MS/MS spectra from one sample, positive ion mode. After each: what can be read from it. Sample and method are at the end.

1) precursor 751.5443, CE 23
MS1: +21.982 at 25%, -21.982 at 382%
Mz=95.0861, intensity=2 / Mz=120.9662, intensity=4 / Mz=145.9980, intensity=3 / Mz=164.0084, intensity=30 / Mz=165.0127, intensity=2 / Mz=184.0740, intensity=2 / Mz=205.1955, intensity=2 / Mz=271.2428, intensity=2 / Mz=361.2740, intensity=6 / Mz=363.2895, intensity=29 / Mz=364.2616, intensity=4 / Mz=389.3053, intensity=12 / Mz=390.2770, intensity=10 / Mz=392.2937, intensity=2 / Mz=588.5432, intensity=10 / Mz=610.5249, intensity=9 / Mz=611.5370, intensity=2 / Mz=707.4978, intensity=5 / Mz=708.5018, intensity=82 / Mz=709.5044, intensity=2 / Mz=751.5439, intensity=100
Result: Tentative composition C41H78NNaO7P+. What was isolated is the M+1 isotope of that ion. It comes off at 471 s.

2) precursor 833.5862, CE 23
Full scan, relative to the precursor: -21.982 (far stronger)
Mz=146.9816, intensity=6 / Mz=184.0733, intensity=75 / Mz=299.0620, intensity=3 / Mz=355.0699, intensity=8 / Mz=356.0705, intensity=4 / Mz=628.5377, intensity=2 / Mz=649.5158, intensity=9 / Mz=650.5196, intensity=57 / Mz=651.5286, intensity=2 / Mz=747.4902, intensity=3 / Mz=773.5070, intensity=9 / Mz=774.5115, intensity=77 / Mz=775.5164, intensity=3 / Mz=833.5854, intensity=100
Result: Tentative composition C46H84NNaO8P+. Class: Glycerophospholipids. What was isolated is the M+1 isotope of that ion. It comes off at 459 s.

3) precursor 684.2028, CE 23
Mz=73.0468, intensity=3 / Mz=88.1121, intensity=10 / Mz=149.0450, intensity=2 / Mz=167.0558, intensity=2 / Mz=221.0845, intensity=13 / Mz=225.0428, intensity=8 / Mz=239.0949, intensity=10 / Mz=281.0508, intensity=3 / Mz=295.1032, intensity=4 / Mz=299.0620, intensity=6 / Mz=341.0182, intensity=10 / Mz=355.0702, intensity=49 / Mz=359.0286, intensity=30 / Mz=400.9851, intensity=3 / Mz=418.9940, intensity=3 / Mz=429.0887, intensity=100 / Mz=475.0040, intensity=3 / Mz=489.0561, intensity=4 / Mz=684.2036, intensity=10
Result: Likely siloxane background ion. The spectrum may be mixed. It comes off at 469 s.

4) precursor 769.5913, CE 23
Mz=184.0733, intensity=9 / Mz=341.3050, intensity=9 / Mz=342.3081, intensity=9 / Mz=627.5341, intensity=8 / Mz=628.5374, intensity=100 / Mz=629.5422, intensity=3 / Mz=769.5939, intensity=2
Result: Ion formula C44H83NO7P+; adduct and structure open. What was isolated is the M+1 isotope of that ion. The spectrum may be mixed. It comes off at 459 s.

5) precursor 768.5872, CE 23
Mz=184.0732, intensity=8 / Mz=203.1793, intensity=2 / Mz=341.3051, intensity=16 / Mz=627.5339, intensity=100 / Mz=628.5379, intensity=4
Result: Tentative composition C44H83NO7P+. A better scan would help confirm this. The spectrum may be mixed. It comes off at 459 s.
Peak formulas, by exact mass: 184.0732 C5H15NO4P+; 341.3051 C21H41O3+; 627.5339 C41H71O4+

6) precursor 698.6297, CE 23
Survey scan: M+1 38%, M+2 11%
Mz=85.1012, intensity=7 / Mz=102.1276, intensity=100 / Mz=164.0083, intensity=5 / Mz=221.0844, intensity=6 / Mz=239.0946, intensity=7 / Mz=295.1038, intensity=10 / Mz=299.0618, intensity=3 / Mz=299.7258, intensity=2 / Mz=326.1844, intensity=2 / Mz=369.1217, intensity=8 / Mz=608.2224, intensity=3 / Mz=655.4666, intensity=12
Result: Tentative composition C42H84NO6+. A better scan would help confirm this. It comes off at 465 s.
Peak formulas, by exact mass: 85.1012 C6H13+; 102.1276 C6H16N+

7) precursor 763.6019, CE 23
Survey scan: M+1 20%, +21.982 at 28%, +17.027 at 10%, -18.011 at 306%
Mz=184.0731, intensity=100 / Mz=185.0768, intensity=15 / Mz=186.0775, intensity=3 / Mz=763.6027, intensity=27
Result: Probably PC 34:0, C42H84NO8P, as [M+H]+. What was isolated is the M+1 isotope of that ion. It comes off at 468 s.

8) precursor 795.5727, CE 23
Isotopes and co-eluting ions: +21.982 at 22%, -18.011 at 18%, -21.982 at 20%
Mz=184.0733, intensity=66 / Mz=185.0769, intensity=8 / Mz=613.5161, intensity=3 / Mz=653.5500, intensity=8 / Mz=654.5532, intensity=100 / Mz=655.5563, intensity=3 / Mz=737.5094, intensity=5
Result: Ion formula C45H81NO8P+; adduct and structure open. What was isolated is the M+1 isotope of that ion. It comes off at 462 s.

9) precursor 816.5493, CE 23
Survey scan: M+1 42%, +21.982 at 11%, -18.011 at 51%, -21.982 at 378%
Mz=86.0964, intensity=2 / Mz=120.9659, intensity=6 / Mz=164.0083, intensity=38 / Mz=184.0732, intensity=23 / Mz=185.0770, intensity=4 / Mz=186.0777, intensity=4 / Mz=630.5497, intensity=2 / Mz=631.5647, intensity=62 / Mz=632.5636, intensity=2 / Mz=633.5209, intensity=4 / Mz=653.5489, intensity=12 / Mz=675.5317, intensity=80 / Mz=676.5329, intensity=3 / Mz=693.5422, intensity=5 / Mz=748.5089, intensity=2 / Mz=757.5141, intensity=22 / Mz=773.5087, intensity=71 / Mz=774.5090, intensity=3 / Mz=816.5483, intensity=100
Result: Tentative composition C45H80NNaO8P+. Class: Glycerophospholipids. It comes off at 463 s.
Peak formulas, by exact mass: 164.0083 C2H8NNaO4P+; 675.5317 C43H72NaO4+; 773.5087 C43H75NaO8P+ (loss of C2H5N); 816.5483 precursor

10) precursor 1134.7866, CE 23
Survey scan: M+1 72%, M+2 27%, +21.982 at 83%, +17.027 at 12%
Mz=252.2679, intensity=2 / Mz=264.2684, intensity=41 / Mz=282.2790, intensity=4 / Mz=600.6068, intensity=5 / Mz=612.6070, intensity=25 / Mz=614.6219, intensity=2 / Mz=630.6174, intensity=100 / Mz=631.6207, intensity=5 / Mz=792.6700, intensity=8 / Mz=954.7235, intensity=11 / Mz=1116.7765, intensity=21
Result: Likely formula C60H111NO18 ([M+H]+, ion C60H112NO18+). Class: Sphingolipids. It comes off at 465 s.
Chance of each structure for C60H111NO18 [M+H]+: CCCCCCCCC=CCCCCCCCCCCCCCC(=O)NC(COC1OC(CO)C(OC2OC(CO)C(OC3OC(CO)C(O)C(O)C3O)C(O)C2O)C(O)C1O)C(O)C=CCCCCCCCCCCCCC (30%); iGb3Cer d18:1/24:1, CCCCCCCCC=CCCCCCCCCCCCCCC(=O)NC(COC1OC(CO)C(OC2OC(CO)C(O)C(OC3OC(CO)C(O)C(O)C3O)C2O)C(O)C1O)C(O)C=CCCCCCCCCCCCCC (12%); not listed (58%)
Peak formulas, by exact mass: 264.2684 C18H34N+; 282.2790 C18H36NO+; 630.6174 C42H80NO2+; 792.6700 C48H90NO7+; 954.7235 C54H100NO12+; 1116.7765 C60H110NO17+ (loss of H2O)

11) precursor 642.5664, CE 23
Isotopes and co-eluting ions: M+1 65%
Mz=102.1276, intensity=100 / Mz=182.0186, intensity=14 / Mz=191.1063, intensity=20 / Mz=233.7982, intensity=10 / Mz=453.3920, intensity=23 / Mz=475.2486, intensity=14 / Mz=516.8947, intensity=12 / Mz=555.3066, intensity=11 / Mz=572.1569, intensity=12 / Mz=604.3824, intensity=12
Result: Ion formula C38H76NO6+; adduct and structure open. Class: Glycerolipids. A better scan would help confirm this. It comes off at 460 s.
Peak formulas, by exact mass: 191.1063 C12H15O2+

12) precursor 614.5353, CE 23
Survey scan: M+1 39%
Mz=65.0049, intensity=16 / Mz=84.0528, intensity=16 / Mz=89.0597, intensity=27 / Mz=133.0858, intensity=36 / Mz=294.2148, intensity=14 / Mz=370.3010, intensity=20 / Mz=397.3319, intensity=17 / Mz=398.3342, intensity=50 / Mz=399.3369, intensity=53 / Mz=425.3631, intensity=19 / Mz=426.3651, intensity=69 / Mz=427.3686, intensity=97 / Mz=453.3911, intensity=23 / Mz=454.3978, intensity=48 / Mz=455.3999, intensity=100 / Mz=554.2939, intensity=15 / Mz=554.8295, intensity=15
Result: Ion formula C36H72NO6+; adduct and structure open. A better scan would help confirm this. It comes off at 468 s.

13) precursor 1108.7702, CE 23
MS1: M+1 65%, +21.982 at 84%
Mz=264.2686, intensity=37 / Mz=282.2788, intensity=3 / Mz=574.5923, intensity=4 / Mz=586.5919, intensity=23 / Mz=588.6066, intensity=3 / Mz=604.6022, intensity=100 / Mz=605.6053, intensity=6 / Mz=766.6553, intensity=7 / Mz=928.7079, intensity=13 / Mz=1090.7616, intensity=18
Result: Ion formula C58H110NO18+; adduct and structure open. Much of the strong signal is not assigned to this ion. It comes off at 463 s.

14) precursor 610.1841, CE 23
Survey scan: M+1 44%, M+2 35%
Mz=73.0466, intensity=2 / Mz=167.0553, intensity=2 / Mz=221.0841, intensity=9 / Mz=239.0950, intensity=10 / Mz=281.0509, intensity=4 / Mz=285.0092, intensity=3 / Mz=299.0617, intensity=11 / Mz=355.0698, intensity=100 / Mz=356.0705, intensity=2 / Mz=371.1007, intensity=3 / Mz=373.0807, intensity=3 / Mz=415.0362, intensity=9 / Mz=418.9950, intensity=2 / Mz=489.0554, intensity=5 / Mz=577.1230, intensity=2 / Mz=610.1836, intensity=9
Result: Likely siloxane background ion. It comes off at 466 s.

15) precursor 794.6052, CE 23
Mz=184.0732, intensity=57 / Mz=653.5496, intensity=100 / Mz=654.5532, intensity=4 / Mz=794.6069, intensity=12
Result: A weak lead: PC O-38:5, C46H84NO7P, [M+H]+. The spectrum may be mixed. It comes off at 464 s.
Peak formulas, by exact mass: 184.0732 C5H15NO4P+; 794.6069 precursor

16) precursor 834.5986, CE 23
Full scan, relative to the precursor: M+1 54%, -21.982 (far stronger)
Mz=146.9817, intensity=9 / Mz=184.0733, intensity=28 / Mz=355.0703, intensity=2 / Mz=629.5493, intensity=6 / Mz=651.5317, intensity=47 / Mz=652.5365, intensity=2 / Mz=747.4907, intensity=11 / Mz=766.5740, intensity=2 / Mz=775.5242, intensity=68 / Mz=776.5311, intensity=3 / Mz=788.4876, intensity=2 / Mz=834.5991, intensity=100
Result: Tentative composition C46H86NNaO8P+. Class: Glycerophospholipids. It comes off at 470 s.
Peak formulas, by exact mass: 146.9817 C2H5NaO4P+; 775.5242 C43H77NaO8P+ (loss of C3H9N); 834.5991 precursor

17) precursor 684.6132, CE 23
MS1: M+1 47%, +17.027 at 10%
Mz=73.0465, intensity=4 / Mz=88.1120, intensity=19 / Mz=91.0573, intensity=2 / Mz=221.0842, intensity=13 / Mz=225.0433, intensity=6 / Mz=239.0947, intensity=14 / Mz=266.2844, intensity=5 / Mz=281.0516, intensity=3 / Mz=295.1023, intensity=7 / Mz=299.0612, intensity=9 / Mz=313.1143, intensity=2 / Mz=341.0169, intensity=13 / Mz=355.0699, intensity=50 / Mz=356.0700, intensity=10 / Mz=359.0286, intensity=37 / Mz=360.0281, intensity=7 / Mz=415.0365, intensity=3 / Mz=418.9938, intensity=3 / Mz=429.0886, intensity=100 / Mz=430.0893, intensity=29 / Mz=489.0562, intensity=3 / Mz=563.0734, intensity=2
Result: Likely siloxane background ion. It comes off at 466 s.

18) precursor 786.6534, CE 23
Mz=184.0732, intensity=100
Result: Probably SM 40:2;O2, C45H89N2O6P, as [M+H]+. What was isolated is the M+1 isotope of that ion. The spectrum may be mixed. It comes off at 468 s.

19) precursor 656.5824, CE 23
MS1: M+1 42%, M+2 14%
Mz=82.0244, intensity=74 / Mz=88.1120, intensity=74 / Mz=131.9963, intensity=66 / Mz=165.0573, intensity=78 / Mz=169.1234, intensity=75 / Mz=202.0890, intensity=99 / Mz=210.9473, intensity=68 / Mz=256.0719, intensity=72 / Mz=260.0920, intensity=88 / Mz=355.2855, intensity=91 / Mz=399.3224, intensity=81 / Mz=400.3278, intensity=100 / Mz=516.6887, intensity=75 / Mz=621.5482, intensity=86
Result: Tentative composition C39H78NO6+. A better scan would help confirm this. It comes off at 467 s.

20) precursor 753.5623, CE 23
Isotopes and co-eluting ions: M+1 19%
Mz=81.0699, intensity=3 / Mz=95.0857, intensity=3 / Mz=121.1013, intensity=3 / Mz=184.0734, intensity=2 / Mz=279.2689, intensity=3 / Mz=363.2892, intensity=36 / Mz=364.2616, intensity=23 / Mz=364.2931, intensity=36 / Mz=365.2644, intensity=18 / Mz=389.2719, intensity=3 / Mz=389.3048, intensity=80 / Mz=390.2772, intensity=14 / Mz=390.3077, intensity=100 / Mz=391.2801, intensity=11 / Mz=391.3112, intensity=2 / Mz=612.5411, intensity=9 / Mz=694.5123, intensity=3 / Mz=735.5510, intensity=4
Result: Ion formula C43H79NO7P+; adduct and structure open. What was isolated is the M+1 isotope of that ion. It comes off at 466 s.

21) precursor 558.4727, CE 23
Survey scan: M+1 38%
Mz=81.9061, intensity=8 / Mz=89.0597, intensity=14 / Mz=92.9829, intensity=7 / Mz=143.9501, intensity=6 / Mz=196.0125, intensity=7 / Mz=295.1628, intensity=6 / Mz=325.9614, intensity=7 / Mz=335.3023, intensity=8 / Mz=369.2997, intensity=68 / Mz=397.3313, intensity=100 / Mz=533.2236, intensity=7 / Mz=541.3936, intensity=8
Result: Likely formula C32H60O6 ([M+NH4]+, ion C32H64NO6+). Class: Glycerolipids. A better scan would help confirm this. It comes off at 469 s.
Peak formulas, by exact mass: 369.2997 C22H41O4+; 397.3313 C24H45O4+

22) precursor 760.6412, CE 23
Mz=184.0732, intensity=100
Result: [M+H]+ of SM 38:1;O2, C43H87N2O6P. What was isolated is the M+1 isotope of that ion. The spectrum may be mixed. It comes off at 464 s.

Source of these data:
Species: Homo sapiens
Mass spectrometer: Thermo Orbitrap Exploris 240
Study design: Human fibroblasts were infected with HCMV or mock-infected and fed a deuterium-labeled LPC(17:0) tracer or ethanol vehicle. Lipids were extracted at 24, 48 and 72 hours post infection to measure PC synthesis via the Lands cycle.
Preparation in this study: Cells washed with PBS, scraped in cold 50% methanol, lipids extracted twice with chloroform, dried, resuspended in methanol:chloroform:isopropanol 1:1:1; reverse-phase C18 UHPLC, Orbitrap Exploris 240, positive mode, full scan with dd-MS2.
Time: 48 hours post infection
Treatment: HCMV infection (TB40/E-GFP)
Material: cultured fibroblast cells
Strain: HFF-hTERT fibroblasts
Data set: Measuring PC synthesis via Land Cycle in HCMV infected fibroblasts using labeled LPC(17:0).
